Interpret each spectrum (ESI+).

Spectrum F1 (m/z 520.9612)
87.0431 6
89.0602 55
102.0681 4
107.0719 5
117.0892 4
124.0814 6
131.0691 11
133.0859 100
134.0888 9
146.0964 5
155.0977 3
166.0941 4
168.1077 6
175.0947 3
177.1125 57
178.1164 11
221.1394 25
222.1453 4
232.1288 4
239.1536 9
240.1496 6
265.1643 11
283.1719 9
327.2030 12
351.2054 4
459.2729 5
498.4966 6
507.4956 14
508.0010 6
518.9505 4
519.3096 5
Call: Fragments with one fitting formula: 89.0602 C4H9O2+, 87.0431 C4H7O2+. Formula: undetermined. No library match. It comes off at 230 s.

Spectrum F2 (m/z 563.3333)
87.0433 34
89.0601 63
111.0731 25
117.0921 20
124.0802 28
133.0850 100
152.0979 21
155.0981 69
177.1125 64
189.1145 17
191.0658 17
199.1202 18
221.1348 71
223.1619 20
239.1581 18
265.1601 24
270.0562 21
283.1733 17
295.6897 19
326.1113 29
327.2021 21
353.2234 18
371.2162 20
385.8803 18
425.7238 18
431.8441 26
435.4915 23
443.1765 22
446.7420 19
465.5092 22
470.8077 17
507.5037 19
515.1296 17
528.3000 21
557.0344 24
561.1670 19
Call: Neutral losses: H2O + NH3 to 528.3000. Fragments with one fitting formula: 89.0601 C4H9O2+, 87.0433 C4H7O2+. Formula: undetermined. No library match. It comes off at 234 s.

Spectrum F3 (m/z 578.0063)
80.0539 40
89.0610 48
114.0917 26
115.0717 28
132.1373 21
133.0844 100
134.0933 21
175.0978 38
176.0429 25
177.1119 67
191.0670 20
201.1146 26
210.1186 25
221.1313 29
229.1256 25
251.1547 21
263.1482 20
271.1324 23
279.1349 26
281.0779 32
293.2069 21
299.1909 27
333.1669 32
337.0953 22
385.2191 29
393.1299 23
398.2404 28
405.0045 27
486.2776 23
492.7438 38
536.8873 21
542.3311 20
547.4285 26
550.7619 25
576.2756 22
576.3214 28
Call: Fragments with one fitting formula: 132.1373 C7H18NO+, 89.0610 C4H9O2+. Formula: undetermined. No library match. It comes off at 235 s.

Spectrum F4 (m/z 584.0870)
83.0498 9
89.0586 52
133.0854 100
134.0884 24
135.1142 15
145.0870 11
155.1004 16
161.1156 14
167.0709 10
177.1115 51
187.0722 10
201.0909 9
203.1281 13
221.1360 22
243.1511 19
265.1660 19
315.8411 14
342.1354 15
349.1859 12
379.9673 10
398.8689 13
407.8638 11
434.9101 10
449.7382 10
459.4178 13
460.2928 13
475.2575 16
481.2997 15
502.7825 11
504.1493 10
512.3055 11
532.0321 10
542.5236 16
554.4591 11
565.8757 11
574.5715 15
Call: Fragments with one fitting formula: 89.0586 C4H9O2+. Formula: undetermined. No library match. It comes off at 242 s.

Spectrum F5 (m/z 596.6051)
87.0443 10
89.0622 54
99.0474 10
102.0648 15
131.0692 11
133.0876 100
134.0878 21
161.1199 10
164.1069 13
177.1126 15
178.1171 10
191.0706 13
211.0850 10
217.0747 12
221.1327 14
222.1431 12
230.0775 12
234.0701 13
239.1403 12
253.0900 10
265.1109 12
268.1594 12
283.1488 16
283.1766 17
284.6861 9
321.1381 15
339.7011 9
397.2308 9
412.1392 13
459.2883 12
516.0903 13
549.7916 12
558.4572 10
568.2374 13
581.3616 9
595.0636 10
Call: Fragments with one fitting formula: 87.0443 C4H7O2+. Formula: undetermined. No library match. It comes off at 244 s.

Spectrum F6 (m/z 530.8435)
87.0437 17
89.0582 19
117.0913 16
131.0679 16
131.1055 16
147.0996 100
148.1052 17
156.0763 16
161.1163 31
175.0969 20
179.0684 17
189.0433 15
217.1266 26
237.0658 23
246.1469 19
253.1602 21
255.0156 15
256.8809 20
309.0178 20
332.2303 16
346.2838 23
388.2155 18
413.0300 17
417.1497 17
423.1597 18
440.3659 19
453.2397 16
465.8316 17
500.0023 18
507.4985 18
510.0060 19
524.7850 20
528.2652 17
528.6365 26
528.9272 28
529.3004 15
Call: Fragments with one fitting formula: 89.0582 C4H9O2+, 87.0437 C4H7O2+. Formula: undetermined. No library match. It comes off at 250 s.

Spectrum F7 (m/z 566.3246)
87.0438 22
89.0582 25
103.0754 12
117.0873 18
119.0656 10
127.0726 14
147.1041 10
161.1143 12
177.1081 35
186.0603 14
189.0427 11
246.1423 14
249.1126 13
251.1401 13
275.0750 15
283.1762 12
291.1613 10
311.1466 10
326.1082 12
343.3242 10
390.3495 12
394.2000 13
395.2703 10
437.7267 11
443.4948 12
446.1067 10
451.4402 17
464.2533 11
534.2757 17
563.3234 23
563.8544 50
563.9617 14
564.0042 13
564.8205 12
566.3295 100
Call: Fragments with one fitting formula: 89.0582 C4H9O2+, 87.0438 C4H7O2+. Formula: undetermined. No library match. It comes off at 252 s.

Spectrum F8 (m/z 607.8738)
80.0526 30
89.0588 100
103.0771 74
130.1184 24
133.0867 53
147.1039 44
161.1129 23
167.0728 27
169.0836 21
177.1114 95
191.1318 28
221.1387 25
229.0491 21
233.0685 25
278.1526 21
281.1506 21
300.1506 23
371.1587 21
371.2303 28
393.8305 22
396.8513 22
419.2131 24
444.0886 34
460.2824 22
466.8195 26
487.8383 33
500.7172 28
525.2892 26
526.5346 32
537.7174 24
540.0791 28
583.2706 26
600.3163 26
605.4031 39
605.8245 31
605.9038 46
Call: Fragments with one fitting formula: 103.0771 C5H11O2+, 89.0588 C4H9O2+. Formula: undetermined. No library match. It comes off at 254 s.

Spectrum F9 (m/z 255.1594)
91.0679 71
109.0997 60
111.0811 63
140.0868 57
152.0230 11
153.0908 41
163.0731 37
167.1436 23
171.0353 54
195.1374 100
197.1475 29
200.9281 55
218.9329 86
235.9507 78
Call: Neutral losses: C2H4O2 to 195.1374, C6H10O4 to 109.0997. Formula: undetermined. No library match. It comes off at 270 s.

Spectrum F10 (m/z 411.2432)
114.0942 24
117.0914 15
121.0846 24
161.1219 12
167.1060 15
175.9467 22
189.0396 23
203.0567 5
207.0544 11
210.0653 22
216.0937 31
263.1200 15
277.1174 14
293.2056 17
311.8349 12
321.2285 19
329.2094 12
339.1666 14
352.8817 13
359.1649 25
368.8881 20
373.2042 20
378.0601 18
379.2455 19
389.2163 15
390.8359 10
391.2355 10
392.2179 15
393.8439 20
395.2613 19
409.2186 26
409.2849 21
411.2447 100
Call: Neutral losses: HF to 391.2355. Fragments with one fitting formula: 121.0846 C5H13O3+. Formula: undetermined. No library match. It comes off at 278 s.

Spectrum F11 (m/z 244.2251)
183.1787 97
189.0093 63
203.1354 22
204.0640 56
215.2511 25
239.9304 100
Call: The ion is C14H30NO2+. This scan alone may not settle the call. It comes off at 321 s.

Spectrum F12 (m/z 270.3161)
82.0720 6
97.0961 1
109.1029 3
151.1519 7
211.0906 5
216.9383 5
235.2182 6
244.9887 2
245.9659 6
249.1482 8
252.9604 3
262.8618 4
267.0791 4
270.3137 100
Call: Best ion formula, uncertain: C18H40N+. This scan alone may not settle the call. It comes off at 356 s.

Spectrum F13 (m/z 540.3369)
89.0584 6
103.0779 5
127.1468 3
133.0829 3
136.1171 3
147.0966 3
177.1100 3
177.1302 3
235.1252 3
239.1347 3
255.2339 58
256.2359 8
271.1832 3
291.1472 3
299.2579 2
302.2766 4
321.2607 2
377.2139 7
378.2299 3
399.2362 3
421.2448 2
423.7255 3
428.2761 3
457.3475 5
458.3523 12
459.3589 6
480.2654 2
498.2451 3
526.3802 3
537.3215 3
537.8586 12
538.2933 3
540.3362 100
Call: Fragments with one fitting formula: 127.1468 C9H19+, 89.0584 C4H9O2+. Formula: undetermined. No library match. It comes off at 428 s.

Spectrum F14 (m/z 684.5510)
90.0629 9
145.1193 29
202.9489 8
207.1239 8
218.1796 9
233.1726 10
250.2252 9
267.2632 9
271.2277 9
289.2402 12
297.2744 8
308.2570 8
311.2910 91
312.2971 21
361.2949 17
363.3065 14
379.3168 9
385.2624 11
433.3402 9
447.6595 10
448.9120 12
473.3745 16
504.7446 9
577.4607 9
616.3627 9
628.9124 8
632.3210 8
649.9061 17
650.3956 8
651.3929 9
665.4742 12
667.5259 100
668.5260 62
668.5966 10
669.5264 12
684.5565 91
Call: Neutral losses: NH3 to 667.5259. Candidate ion formulas, none certain: C38H74N3O7+ (72% of fragment height). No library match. It comes off at 472 s.

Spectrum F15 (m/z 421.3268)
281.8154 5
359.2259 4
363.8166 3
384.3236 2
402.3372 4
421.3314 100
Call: Best ion formula, uncertain: C24H46NaO4+. This ion alone may not settle the call. It comes off at 494 s.

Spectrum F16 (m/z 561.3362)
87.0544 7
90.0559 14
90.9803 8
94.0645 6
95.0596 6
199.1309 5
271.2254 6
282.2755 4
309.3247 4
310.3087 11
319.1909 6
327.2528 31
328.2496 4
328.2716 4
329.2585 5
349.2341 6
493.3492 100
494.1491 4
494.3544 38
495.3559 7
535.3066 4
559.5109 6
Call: Fragments with one fitting formula: 90.0559 C3H8NO2+, 87.0544 C3H7N2O+. Formula: undetermined. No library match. It comes off at 525 s.

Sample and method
Sample origin: Homo sapiens
Instrument: maXis
Clinical group: healthy
Material: facial skin swab
Extract: ethanol-water 1:1
Method: C18 reverse phase, ESI positive, maXis
Data set: Shiseido skin samples
